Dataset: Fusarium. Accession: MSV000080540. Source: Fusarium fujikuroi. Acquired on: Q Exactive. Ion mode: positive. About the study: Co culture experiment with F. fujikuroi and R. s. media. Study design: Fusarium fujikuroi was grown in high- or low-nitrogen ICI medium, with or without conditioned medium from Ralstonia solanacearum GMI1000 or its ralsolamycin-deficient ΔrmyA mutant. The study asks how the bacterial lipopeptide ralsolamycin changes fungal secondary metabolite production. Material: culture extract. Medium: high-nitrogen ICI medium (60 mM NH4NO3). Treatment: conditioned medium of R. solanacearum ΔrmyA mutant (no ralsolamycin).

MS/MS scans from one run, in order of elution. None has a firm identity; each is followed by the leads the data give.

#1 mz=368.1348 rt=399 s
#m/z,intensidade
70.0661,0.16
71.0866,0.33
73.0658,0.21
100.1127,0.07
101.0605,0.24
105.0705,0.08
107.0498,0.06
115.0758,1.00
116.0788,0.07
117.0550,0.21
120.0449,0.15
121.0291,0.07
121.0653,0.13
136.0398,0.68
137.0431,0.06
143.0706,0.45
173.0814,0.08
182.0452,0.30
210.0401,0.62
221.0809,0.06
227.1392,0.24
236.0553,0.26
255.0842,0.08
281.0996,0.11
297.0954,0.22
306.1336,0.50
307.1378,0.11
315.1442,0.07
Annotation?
Small ions: 117.0550 C5H9O3+, 105.0705 C8H9+, 101.0605 C5H9O2+, 100.1127 C6H14N+, 73.0658 C4H9O+, 71.0866 C5H11+, 70.0661 C4H8N+. Possible markers: 70.0661 (proline immonium).

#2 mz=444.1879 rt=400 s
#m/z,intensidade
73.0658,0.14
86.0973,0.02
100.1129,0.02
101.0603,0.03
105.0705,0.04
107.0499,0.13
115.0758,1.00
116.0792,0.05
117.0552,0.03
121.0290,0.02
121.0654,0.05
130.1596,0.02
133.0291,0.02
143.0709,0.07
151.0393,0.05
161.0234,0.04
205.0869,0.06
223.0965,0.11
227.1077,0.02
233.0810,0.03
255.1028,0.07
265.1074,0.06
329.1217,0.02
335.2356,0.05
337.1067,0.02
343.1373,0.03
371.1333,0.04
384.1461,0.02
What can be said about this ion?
Small ions: 107.0499 C7H7O+, 73.0658 C4H9O+.

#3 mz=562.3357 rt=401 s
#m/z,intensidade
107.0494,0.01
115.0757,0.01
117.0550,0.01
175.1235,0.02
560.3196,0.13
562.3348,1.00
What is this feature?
Tentative composition C29H49NNaO8+. This ion alone may not settle the call.
